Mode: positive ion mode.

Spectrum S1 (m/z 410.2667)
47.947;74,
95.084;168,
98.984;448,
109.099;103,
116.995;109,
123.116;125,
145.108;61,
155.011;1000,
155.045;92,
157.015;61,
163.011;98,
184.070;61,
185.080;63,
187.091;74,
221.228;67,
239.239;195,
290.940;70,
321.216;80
[M+NH4]+ of C19H37O6P; probably CPA(16:0/0:0), CCCCCCCCCCCCCCCC(=O)OCC1COP(=O)(O)O1 or a near isomer. Confidence 0.70. tR 4.7 min.
Candidates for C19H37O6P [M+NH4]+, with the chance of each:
  CPA(16:0/0:0), CCCCCCCCCCCCCCCC(=O)OCC1COP(=O)(O)O1 0.70
  none of these 0.30
Peak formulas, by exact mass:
  321.216: C16H34O4P+ (loss of C3H7NO2)
  239.239: C16H31O+
  221.228: C16H29+
  155.045: C4H12O4P+
  123.116: C9H15+
  98.984: H4O4P+
  95.084: C7H11+

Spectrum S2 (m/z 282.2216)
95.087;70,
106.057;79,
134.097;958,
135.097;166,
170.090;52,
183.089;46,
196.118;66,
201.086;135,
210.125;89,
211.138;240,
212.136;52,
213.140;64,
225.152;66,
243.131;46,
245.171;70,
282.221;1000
Ion C20H28N+, likely [M+H]+ of C20H27N; structure open. A better scan would help confirm this. Confidence 0.92. tR 5.9 min.
Candidates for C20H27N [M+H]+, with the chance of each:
  N-phenyl-4-(2,4,4-trimethylpentan-2-yl)aniline, CC(C)(C)CC(C)(C)c1ccc(Nc2ccccc2)cc1 0.29
  DBDPA, CC(C)(C)c1ccc(Nc2ccc(C(C)(C)C)cc2)cc1 0.03
  none of these 0.68
Peak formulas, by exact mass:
  282.221: precursor
  134.097: C9H12N+

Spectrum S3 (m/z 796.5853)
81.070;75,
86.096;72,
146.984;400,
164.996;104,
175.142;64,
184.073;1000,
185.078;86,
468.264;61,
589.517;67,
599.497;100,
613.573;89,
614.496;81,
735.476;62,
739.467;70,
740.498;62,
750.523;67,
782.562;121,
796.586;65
Tentative composition C45H83NO8P+. tR 5.8 min.
Peak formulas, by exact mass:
  796.586: precursor
  782.562: C44H81NO8P+ (loss of CH2)
  589.517: C38H69O4+
  184.073: C5H15NO4P+
  164.996: C4H6O5P+
  146.984: C4H4O4P+
  86.096: C5H12N+
  81.070: C6H9+

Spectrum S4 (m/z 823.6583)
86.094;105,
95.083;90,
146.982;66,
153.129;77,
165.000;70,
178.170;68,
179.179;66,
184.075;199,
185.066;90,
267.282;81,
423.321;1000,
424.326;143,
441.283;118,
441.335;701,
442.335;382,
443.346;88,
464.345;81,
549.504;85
Tentative composition C54H88NaO4+. Confidence 0.84. tR 5.8 min.
Peak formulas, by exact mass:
  443.346: C27H48NaO3+
  423.321: C27H44NaO2+
  179.179: C13H23+

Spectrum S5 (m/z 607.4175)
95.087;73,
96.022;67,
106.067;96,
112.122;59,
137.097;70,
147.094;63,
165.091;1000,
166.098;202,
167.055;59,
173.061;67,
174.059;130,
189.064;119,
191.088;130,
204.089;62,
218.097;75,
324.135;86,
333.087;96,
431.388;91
Ion formula C35H59O8+; adduct and structure open. A better scan would help confirm this. Confidence 0.95. tR 5.1 min.
Peak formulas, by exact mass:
  431.388: C29H51O2+
  167.055: C5H11O6+
  165.091: C10H13O2+
  137.097: C9H13O+

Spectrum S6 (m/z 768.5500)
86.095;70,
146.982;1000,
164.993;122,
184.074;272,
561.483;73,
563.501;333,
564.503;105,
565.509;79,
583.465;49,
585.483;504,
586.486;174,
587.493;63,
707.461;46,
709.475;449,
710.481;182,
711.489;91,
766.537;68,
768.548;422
Ion C41H80NNaO8P+, likely [M+Na]+ of C41H80NO8P; structure open. Likely class: Glycerophospholipids. Confidence 0.70. tR 6.2 min.
Peak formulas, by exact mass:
  768.548: precursor
  711.489: C38H73NaO8P+ (loss of C3H7N)
  709.475: C38H71NaO8P+ (loss of C3H9N)
  146.982: C2H5NaO4P+
  86.095: C5H12N+

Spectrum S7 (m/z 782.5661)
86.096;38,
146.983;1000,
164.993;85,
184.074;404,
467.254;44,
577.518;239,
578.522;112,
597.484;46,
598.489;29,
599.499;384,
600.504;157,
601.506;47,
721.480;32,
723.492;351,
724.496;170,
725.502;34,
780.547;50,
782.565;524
Probably PC 34:1, C42H82NO8P, as [M+Na]+. Confidence 0.86. tR 5.6 min.
Peak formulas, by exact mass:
  782.565: precursor
  723.492: C39H73NaO8P+ (loss of C3H9N)
  467.254: C23H41NaO6P+
  146.983: C2H5NaO4P+

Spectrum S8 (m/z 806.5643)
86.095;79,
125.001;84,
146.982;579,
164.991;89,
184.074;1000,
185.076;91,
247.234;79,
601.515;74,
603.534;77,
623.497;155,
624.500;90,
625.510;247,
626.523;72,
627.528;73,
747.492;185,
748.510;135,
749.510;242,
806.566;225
Tentatively the lipid PC 38:6 (C46H80NO8P, [M+H]+). Confidence 0.58. tR 5.2 min.
Peak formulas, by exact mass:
  806.566: precursor
  749.510: C43H74O8P+ (loss of C3H7N)
  747.492: C43H72O8P+ (loss of C3H9N)
  626.523: C37H73NO4P+
  603.534: C39H71O4+
  125.001: C2H6O4P+

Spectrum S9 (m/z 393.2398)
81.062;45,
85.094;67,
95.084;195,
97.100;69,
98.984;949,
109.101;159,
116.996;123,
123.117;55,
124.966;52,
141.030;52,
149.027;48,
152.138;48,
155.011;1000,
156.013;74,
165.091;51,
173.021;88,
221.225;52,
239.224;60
Ion formula C19H38O6P+; adduct and structure open. Confidence 0.93. tR 4.7 min.
Peak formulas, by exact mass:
  221.225: C16H29+
  173.021: C3H10O6P+
  165.091: C10H13O2+
  155.011: C3H8O5P+
  141.030: C3H10O4P+
  123.117: C9H15+
  109.101: C8H13+
  98.984: H4O4P+
  97.100: C7H13+
  95.084: C7H11+

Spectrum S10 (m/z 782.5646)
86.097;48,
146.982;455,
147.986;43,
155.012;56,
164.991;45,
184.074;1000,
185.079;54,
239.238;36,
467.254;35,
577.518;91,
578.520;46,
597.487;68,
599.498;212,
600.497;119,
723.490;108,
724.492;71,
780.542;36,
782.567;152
Tentative composition C42H82NNaO8P+. Confidence 0.64. tR 4.7 min.
Peak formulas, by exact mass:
  782.567: precursor
  724.492: C38H72NNaO8P+ (loss of C4H10)
  723.490: C39H73NaO8P+ (loss of C3H9N)
  600.497: C36H67NNaO4+
  164.991: C2H7NaO5P+
  146.982: C2H5NaO4P+
  86.097: C5H12N+

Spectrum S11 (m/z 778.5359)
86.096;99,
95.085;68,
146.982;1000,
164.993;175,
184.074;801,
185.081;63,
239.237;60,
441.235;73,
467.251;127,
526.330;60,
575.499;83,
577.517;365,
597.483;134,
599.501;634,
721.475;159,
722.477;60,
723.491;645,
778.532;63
Tentative composition C42H78NNaO8P+. Likely class: Glycerophospholipids. Confidence 0.59. tR 6.2 min.
Peak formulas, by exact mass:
  778.532: precursor
  721.475: C39H71NaO8P+ (loss of C3H7N)
  441.235: C21H39NaO6P+
  239.237: C16H31O+
  185.081: C9H13O4+
  146.982: C2H5NaO4P+
  95.085: C7H11+
  86.096: C5H12N+

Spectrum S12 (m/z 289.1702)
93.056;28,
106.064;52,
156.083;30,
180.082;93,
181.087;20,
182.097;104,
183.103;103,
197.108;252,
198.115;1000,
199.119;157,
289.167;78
[M+H]+ of C20H20N2; best candidate, uncertain: DTPD, Cc1ccccc1Nc1ccc(Nc2ccccc2C)cc1. Likely class: Benzene and substituted derivatives. Confidence 0.68. tR 4.5 min.
Candidates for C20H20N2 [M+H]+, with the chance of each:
  DTPD, Cc1ccccc1Nc1ccc(Nc2ccccc2C)cc1 0.68
  1-N,4-N-bis(4-methylphenyl)benzene-1,4-diamine, Cc1ccc(Nc2ccc(Nc3ccc(C)cc3)cc2)cc1 0.08
  1-N,4-N-bis(3-methylphenyl)benzene-1,4-diamine, Cc1cccc(Nc2ccc(Nc3cccc(C)c3)cc2)c1 0.03
  none of these 0.21
Peak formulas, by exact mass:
  289.167: precursor
  197.108: C13H13N2+ (loss of C7H8)
  182.097: C13H12N+
  180.082: C13H10N+
  106.064: C7H8N+

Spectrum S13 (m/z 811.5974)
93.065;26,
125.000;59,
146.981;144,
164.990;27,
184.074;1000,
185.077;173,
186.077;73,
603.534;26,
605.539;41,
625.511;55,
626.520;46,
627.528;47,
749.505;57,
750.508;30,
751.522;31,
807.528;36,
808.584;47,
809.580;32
Tentatively the lipid PC 38:4 (C46H84NO8P, [M+H]+). The selected precursor is its M+1 isotope peak. Confidence 0.61. tR 5.9 min.

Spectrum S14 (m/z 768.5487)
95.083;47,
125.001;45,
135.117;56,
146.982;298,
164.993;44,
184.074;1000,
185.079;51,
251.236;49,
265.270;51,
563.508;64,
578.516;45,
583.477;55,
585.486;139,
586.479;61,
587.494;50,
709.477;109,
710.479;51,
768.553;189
Tentative composition C43H79NO8P+. Confidence 0.52. tR 5.8 min.
Peak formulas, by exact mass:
  768.553: precursor
  709.477: C40H70O8P+ (loss of C3H9N)
  585.486: C38H65O4+
  583.477: C38H63O4+
  578.516: C36H68NO4+
  251.236: C17H31O+
  135.117: C10H15+
  125.001: C2H6O4P+

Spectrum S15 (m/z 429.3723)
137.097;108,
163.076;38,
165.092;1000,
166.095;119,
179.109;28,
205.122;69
Ion C29H49O2+, likely [M+H]+ of C29H48O2; structure open. Likely class: Prenol lipids. Confidence 0.85. tR 4.6 min.
Candidates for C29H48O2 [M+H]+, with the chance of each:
  Cc1c(C)c2c(c(C)c1O)CCC(C)(C=CCC(C)CCCC(C)CCCC(C)C)O2 0.19
  Cc1c(C)c2c(c(C)c1O)CCC(C)(CCCC(C)CCCC(C)CCC1CC1C)O2 0.05
  C=C(C)C(CCC(C)CCCC(C)C)CCC1(C)CCc2c(C)c(O)c(C)c(C)c2O1 0.04
  CCCCCCCCCCCCCC=CCC1(C)CCc2c(C)c(O)c(C)c(C)c2O1 0.03
  none of these 0.69
Peak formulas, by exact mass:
  205.122: C13H17O2+
  165.092: C10H13O2+
  137.097: C9H13O+

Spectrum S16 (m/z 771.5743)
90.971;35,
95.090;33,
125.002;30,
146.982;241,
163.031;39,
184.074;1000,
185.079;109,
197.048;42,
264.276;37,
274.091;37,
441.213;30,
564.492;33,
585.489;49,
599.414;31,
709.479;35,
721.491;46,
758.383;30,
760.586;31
Tentative composition C43H81NO8P+. tR 5.3 min.

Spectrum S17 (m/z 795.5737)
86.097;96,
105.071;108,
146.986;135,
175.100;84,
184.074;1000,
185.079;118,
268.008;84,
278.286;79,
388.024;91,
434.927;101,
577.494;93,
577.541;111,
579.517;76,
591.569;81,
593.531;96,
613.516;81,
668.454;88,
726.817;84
Tentative composition C45H81NO8P+. tR 5.2 min.

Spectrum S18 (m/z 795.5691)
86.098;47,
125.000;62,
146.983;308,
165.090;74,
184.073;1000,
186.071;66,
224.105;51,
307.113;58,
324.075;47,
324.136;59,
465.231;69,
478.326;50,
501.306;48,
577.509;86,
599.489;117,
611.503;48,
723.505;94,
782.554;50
Tentative composition C44H80N2O8P+. A better scan would help confirm this. Confidence 0.82. tR 6.0 min.
Peak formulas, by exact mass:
  723.505: C40H72N2O7P+ (loss of C4H8O)
  501.306: C25H46N2O6P+
  478.326: C24H49NO6P+
  224.105: C8H19NO4P+
  184.073: C5H15NO4P+
  165.090: C10H13O2+
  146.983: C4H4O4P+
  125.000: C2H6O4P+

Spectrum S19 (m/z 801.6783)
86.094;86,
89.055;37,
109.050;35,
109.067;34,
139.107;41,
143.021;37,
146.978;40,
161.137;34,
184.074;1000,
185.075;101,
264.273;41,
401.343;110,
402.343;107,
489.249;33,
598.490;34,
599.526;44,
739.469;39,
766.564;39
Tentatively the lipid SM 41:1;O2 (C46H93N2O6P, [M+H]+). Confidence 0.59. tR 5.8 min.
Peak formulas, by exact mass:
  401.343: C27H45O2+
  184.074: C5H15NO4P+

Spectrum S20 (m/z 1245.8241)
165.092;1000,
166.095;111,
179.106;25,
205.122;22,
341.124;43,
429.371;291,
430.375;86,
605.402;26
Tentative composition C70H117O18+. Likely class: Prenol lipids. Confidence 0.77. tR 4.6 min.
Peak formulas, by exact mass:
  429.371: C29H49O2+
  341.124: C16H21O8+
  165.092: C10H13O2+

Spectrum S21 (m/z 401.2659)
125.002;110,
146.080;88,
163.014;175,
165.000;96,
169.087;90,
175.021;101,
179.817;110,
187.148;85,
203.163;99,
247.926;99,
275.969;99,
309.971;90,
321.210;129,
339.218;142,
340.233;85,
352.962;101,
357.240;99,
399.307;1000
Ion formula C23H38NaO4+; adduct and structure open. This ion alone may not settle the call. Much of the strong signal is not assigned to this ion. tR 5.0 min.

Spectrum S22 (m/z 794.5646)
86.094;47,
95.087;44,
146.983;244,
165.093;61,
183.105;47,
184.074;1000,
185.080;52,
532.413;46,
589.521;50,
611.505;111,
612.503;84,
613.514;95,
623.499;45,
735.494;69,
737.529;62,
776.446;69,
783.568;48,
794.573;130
Ion C45H81NO8P+, likely [M+H]+ of C45H80NO8P; structure open. Likely class: Glycerophospholipids. Confidence 0.86. tR 6.1 min.
Peak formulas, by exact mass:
  794.573: precursor
  735.494: C42H72O8P+ (loss of C3H9N)
  589.521: C38H69O4+
  532.413: C29H59NO5P+
  146.983: C4H4O4P+

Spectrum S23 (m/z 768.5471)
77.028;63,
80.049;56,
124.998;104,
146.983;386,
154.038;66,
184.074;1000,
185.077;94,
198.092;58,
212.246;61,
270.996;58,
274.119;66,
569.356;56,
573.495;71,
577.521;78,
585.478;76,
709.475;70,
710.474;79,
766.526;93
Tentative composition C43H79NO8P+. Likely class: Glycerophospholipids. Confidence 0.61. tR 5.2 min.
Peak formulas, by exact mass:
  710.474: C39H69NO8P+ (loss of C4H10)
  709.475: C40H70O8P+ (loss of C3H9N)
  577.521: C37H69O4+
  569.356: C31H54O7P+
  274.119: C12H21NO4P+
  198.092: C13H12NO+
  184.074: C5H15NO4P+
  146.983: C4H4O4P+
  124.998: C2H6O4P+
  80.049: C5H6N+

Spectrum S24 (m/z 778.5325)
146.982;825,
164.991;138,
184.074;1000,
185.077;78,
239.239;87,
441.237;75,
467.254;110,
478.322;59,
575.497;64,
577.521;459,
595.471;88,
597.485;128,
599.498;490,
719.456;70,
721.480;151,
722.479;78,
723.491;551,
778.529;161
Tentative composition C42H78NNaO8P+. Likely class: Glycerophospholipids. Confidence 0.59. tR 5.8 min.
Peak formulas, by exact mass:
  778.529: precursor
  722.479: C38H70NNaO8P+ (loss of C4H8)
  721.480: C39H71NaO8P+ (loss of C3H7N)
  719.456: C39H69NaO8P+ (loss of C3H9N)
  577.521: C37H69O4+
  164.991: C2H7NaO5P+
  146.982: C2H5NaO4P+

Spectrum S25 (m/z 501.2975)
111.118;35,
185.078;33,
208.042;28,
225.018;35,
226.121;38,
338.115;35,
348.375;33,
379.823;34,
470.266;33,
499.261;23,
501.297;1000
Tentative composition C24H47NaO7P+. This ion alone may not settle the call. tR 5.5 min.

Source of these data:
Species: Mus musculus
MS platform: impact
This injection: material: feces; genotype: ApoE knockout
Project: ApoE-Knockout Mice Hypoxia Antibiotics
